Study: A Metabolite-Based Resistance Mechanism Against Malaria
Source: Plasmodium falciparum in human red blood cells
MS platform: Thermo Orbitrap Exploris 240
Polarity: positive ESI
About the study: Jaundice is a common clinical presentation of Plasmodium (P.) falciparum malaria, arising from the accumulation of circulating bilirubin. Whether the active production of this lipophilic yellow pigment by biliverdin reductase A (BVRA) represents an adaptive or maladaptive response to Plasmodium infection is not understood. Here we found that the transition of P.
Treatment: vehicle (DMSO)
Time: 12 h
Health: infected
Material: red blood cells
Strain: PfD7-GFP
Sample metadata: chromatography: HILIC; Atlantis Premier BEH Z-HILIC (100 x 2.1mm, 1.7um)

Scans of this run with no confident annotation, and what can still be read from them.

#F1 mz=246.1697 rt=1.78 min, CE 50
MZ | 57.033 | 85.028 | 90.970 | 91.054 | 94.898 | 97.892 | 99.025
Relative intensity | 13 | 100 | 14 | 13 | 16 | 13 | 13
ion | C3H5O+ | C4H5O2+ | - | C7H7+ | - | - | -
Call: Ion formula probably C12H24NO4+. Confidence 0.75.

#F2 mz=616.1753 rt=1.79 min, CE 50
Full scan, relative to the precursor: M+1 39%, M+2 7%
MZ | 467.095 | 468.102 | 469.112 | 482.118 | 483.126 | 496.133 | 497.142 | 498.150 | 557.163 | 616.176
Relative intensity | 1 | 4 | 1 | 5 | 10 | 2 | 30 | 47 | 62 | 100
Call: Formula candidates: C28H30N3O13+ (score 0.09, explains 97%).

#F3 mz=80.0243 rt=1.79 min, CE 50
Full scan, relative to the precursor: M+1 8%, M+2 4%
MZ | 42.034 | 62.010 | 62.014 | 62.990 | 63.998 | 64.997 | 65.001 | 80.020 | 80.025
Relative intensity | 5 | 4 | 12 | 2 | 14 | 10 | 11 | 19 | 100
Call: Ion formula C2H7OS+; adduct and structure open. The selected precursor is its M+1 isotope peak.

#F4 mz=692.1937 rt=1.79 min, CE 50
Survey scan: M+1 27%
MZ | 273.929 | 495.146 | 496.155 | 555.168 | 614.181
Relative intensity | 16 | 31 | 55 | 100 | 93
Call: Formula candidates: C34H39NNaO9S2+ (score 0.22, explains 100%).

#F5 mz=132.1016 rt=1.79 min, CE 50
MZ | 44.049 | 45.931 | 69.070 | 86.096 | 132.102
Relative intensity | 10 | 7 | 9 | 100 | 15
ion | C2H6N+ loss of C4H8O2 | - | C5H9+ loss of CH5NO2 | C5H12N+ loss of CH2O2 | C6H14NO2+ (precursor)
Call: [M+H]+ of C6H13NO2; probably Leucine, CC(C)CC(N)C(=O)O or a near isomer. Confidence 0.82.
Structure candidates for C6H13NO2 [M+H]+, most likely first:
Leucine, CC(C)CC(N)C(=O)O 0.82
other 0.18

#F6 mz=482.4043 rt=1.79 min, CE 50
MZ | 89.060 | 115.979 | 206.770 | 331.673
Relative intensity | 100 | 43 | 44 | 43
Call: Ion formula C25H56NO7+; adduct and structure open. This scan alone may not settle the call. Much of the strong signal is not assigned to this ion.

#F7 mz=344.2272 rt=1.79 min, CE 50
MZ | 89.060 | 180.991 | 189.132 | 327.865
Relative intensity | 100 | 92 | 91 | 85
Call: Likely heptaethylene glycol, OCCOCCOCCOCCOCCOCCOCCO (C14H30O8, [M+NH4]+). Much of the strong signal is not assigned to this ion.

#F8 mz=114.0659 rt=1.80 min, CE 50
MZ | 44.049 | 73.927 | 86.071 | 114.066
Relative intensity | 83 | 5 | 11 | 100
ion | C2H6N+ loss of C2H2N2O | - | C3H8N3+ loss of CO | C4H8N3O+ (precursor)
Call: Likely formula C4H7N3O ([M+H]+, ion C4H8N3O+). Confidence 0.86.
Structure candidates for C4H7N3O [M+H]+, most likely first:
Creatinine, CN1CC(=O)NC1=N 0.37
other 0.63

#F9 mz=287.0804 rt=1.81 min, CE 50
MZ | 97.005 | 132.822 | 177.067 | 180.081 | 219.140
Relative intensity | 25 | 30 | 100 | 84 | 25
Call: Likely formula C9H20O6P2 ([M+H]+, ion C9H21O6P2+).

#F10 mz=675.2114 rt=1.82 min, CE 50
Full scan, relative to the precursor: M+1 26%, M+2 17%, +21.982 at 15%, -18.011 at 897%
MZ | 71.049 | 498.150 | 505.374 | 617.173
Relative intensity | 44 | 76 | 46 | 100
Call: Ion formula probably C29H39O18+.

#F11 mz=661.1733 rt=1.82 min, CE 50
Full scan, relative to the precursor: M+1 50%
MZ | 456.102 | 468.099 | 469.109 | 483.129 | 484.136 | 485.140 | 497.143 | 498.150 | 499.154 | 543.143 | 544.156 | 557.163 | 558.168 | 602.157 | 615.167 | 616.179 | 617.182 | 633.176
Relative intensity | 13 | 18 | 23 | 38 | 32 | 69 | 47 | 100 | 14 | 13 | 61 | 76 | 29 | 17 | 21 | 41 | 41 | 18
ion | C21H21NaO10+• | - | C22H22NaO10+ | C25H23O10+ | C25H24O10+• | C23H26NaO10+ | - | - | - | - | C27H28O12+• | C26H30NaO12+ | - | - | C28H32NaO14+ loss of CH2O2 | - | C28H34NaO14+ loss of CO2 | -
Call: Ion formula probably C29H34NaO16+. This scan alone may not settle the call. Confidence 0.85.

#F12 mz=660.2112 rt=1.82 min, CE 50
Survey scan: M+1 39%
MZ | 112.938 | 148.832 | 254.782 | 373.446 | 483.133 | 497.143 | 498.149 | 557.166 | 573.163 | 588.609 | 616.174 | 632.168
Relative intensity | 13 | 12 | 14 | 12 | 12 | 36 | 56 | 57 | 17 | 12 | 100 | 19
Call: Formula candidates: C39H32F2N3O3S+ (score 0.37, explains 64%); C42H31FN3O2S+ (score 0.32, explains 64%).

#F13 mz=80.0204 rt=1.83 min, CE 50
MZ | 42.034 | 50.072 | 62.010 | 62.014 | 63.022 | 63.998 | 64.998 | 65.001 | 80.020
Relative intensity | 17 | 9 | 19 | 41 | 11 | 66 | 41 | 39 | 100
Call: Unknown. The spectrum may be mixed.

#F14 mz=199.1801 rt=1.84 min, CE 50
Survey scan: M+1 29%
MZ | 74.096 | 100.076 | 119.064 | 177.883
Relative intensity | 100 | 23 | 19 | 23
ion | C4H12N+ | C5H10NO+ loss of C6H13N | - | -
Call: Likely formula C11H22N2O ([M+H]+, ion C11H23N2O+). Confidence 0.78.
Structure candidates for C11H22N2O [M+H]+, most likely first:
3-cyclohexyl-1,1-diethylurea, CCN(CC)C(=O)NC1CCCCC1 0.37
other 0.63

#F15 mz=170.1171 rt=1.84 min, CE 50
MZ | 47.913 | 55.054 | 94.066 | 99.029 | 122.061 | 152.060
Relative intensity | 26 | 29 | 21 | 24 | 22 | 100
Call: Ion formula probably C9H16NO2+. Much of the strong signal is not assigned to this ion. The spectrum may be mixed.

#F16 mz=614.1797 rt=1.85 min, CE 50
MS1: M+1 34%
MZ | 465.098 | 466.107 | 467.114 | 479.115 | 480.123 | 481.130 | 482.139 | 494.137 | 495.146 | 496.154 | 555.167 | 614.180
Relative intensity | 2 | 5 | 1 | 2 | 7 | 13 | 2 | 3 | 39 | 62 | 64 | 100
ion | - | - | - | - | C17H22N9O4S2+ | - | - | - | C20H27N6O5S2+ | C18H26N9O4S2+ | - | C22H32N9O8S2+ (precursor)
Call: [2M+NH4]+ of C11H14N4O4S; a weak lead is 5'-Methylthioinosine, CSCC1OC(n2cnc3c(=O)[nH]cnc32)C(O)C1O or something close to it. This ion alone may not settle the call. Confidence 0.57.

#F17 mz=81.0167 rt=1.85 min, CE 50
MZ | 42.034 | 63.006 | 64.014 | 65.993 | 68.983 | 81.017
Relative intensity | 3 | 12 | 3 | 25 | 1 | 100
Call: Precursor loses H2O to 63.006. Low-mass fragments fit 42.034 C2H4N+.

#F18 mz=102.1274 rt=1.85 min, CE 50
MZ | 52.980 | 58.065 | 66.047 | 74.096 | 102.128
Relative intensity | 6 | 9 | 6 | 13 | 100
ion | - | C3H8N+ loss of C3H8 | - | C4H12N+ loss of C2H4 | C6H16N+ (precursor)
Call: Likely formula C6H15N ([M+H]+, ion C6H16N+). Confidence 0.84.
Structure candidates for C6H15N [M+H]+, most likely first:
Triethylamine, CCN(CC)CC 0.41
hexylamine, CCCCCCN 0.18
1,3-Dimethylbutylamine, CC(C)CC(C)N 0.04
other 0.37

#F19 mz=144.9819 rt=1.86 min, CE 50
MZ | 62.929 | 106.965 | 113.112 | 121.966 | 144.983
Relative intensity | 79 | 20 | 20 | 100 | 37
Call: Likely inorganic or metal-containing ion. Confidence 0.65.

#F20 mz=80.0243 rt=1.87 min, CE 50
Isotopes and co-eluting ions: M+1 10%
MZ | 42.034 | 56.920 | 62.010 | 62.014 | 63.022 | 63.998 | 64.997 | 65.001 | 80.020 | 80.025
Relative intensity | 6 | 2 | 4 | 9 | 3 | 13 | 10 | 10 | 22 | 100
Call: Ion formula C2H7OS+; adduct and structure open. The selected precursor is its M+1 isotope peak.

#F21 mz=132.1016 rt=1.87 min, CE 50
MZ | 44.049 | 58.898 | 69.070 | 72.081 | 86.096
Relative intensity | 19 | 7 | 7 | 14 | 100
ion | C2H6N+ loss of C4H8O2 | - | C5H9+ loss of CH5NO2 | C4H10N+ loss of C2H4O2 | C5H12N+ loss of CH2O2
Call: [M+H]+ of C6H13NO2; a weak lead is Leucine, CC(C)CC(N)C(=O)O or something close to it. Confidence 0.54.
Structure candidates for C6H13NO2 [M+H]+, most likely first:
Leucine, CC(C)CC(N)C(=O)O 0.54
Isoleucine, CCC(C)C(N)C(=O)O 0.09
other 0.37

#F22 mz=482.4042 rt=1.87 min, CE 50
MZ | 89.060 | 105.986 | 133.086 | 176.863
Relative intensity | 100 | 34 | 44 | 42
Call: Likely formula C25H52O7 ([M+NH4]+, ion C25H56NO7+). Class: Organooxygen compounds. This scan alone may not settle the call. Confidence 0.92.
Structure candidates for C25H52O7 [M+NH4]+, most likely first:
CCCCCCCCCCCCCOCCOCCOCCOCCOCCOCCO 0.30
CCCCCCCCCCCC(C)OCCOCCOCCOCCOCCOCCO (in silico) 0.04
CC(C)CCCCCCCCCCOCCOCCOCCOCCOCCOCCO 0.03
other 0.63

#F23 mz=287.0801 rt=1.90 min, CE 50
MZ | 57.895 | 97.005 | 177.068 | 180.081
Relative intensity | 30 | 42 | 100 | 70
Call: Ion formula probably C9H21O6P2+. This scan alone may not settle the call.

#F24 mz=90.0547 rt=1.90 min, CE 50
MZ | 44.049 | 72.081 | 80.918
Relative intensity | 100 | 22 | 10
ion | C2H6N+ loss of CH2O2 | - | -
Call: Likely formula C3H7NO2 ([M+H]+, ion C3H8NO2+). Confidence 0.83.
Structure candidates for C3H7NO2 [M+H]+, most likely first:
Alanine, CC(N)C(=O)O 0.30
beta-Alanine, NCCC(=O)O 0.03
Sarcosine, CNCC(=O)O 0.03
other 0.64

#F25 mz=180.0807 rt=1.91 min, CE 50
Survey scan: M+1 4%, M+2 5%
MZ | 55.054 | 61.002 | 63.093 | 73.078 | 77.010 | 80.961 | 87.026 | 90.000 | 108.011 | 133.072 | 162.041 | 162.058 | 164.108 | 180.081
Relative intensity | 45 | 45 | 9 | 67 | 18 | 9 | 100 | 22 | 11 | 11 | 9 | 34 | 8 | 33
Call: Low-mass fragments fit 55.054 C4H7+.
